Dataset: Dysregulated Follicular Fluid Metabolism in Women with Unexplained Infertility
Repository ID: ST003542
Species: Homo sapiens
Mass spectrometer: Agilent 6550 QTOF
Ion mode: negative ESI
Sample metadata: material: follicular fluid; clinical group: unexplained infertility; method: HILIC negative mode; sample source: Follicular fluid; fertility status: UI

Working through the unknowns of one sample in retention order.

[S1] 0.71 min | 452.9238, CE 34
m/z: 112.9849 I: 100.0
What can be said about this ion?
Probably not a sample metabolite as such: salt cluster ion, C7H3O10F6Na4-.

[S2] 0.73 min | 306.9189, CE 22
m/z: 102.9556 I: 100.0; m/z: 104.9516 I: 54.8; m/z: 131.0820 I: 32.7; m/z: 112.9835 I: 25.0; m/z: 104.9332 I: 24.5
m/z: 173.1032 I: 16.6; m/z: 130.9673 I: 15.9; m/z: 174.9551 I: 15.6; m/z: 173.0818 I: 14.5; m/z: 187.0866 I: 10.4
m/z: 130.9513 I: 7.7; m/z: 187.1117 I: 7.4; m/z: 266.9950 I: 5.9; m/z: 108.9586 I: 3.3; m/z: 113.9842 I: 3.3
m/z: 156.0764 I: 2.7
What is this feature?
Likely inorganic or metal-containing ion.

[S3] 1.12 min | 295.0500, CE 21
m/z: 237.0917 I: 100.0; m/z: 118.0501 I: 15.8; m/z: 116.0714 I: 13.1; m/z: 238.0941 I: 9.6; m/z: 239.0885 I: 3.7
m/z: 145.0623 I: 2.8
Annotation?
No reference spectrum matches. No confident formula.

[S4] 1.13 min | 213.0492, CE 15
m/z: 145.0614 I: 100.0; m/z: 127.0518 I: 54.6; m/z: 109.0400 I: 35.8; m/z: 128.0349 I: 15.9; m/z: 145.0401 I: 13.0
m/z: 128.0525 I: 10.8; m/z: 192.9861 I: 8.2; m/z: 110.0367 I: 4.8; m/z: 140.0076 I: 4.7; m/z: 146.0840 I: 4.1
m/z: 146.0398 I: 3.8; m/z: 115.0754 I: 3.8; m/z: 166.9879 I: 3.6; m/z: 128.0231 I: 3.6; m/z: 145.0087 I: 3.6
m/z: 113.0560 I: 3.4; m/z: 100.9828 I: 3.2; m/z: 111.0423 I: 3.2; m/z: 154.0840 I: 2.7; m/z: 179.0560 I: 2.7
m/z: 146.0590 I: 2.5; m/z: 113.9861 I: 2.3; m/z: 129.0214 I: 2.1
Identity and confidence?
Tentative composition C6H10N2NaO5-. This ion alone may not settle the call.
Annotated peaks: 109.0400 = C5H5N2O- loss of CH5NaO4 | 128.0349 = C5H6NO3- loss of CH4NNaO2 | 145.0614 = C5H9N2O3- loss of CHNaO2

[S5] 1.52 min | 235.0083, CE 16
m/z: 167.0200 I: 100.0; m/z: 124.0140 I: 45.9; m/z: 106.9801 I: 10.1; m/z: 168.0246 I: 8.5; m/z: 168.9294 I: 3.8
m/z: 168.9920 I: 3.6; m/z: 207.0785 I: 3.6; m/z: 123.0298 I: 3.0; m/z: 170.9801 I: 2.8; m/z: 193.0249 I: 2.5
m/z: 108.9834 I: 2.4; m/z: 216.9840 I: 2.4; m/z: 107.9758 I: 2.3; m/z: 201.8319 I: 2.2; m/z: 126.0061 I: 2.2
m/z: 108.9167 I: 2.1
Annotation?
Tentative composition C6H4N4NaO5-. This ion alone may not settle the call.
Annotated peaks: 124.0140 = C4H2N3O2- loss of C2H2NNaO3 | 167.0200 = C5H3N4O3- loss of CHNaO2

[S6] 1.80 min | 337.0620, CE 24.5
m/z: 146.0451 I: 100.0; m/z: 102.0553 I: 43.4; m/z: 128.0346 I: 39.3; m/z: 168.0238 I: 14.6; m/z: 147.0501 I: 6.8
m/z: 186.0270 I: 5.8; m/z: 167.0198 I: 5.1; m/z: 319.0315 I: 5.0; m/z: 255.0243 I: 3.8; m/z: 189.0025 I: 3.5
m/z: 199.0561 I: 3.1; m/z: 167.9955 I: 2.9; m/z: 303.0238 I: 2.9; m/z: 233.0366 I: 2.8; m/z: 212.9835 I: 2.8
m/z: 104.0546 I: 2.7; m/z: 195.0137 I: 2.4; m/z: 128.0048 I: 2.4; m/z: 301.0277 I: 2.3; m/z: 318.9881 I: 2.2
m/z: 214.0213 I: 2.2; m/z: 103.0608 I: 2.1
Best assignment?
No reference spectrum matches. No confident formula.

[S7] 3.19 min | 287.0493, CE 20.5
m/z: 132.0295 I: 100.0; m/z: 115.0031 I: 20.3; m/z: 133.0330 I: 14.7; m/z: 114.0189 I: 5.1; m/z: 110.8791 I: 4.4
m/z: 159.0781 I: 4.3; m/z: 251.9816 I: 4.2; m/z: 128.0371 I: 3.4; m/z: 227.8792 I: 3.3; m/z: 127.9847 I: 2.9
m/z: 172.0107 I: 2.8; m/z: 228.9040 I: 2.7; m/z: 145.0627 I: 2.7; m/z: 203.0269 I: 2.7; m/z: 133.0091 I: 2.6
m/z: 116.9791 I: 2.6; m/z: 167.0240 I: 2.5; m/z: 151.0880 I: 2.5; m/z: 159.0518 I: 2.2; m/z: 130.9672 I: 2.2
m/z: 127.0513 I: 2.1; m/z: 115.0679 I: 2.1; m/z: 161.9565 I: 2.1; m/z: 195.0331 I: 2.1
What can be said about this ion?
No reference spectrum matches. No confident formula.

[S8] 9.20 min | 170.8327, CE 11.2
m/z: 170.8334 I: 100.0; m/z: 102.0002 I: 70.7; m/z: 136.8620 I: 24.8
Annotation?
Likely inorganic or metal-containing ion. A better scan would help confirm this.

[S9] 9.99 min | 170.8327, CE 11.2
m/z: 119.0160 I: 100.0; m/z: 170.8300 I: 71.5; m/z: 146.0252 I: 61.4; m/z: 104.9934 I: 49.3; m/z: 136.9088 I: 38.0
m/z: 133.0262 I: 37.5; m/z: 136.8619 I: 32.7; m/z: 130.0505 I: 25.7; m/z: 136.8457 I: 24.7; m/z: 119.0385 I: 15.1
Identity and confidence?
Likely inorganic or metal-containing ion. A better scan would help confirm this.

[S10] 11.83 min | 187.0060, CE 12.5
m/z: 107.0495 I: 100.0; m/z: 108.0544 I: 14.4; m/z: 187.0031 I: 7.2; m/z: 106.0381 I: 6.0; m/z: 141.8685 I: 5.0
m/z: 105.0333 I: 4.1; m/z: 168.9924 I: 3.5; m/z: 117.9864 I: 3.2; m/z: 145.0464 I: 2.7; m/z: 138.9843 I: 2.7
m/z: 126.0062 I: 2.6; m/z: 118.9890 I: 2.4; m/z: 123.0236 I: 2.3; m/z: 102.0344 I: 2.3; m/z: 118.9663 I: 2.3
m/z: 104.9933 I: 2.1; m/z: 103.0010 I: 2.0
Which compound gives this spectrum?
Tentatively p-Cresol sulfate, Cc1ccc(OS(=O)(=O)O)cc1 (C7H8O4S, [M-H]-). A better scan would help confirm this.
Possible structures for C7H8O4S [M-H]- (probability): p-Cresol sulfate, Cc1ccc(OS(=O)(=O)O)cc1 (0.55) | not listed (0.45)
Annotated peaks: 105.0333 = C7H5O- loss of H2O3S | 107.0495 = C7H7O- loss of SO3

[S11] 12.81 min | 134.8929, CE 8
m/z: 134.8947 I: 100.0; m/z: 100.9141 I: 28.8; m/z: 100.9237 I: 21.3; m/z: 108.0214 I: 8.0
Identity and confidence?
Likely inorganic or metal-containing ion.

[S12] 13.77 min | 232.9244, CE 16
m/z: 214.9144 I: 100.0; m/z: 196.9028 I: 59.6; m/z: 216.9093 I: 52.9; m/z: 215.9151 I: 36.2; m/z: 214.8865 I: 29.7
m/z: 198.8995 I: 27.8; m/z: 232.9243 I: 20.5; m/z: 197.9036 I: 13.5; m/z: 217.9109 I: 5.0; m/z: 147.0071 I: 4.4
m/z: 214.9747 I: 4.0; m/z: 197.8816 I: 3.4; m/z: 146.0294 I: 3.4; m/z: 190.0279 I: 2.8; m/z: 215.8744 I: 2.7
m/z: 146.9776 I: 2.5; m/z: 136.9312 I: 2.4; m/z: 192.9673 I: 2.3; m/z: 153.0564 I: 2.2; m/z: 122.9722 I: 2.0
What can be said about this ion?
Likely inorganic or metal-containing ion.

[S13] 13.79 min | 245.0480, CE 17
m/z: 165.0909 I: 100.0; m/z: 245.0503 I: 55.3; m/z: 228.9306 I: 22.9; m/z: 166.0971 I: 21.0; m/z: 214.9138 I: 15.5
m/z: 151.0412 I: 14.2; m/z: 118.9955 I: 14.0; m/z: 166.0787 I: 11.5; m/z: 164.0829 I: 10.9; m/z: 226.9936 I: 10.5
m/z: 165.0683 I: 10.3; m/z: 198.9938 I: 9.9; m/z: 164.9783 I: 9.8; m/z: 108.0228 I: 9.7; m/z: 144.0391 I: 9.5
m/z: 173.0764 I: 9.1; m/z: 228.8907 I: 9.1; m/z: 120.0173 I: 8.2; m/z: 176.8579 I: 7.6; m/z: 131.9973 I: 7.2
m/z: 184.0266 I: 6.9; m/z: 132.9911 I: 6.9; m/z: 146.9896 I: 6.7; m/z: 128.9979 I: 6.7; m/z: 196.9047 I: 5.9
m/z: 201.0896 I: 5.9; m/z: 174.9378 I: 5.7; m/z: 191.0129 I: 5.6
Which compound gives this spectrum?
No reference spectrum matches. Formula candidates: C10H13O5S- 0.15. Mass differences fit SO3 to 165.0909.

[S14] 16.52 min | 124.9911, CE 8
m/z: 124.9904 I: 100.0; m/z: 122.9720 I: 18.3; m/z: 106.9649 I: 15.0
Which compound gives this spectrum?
Tentative composition C2H5O4S-. A better scan would help confirm this.
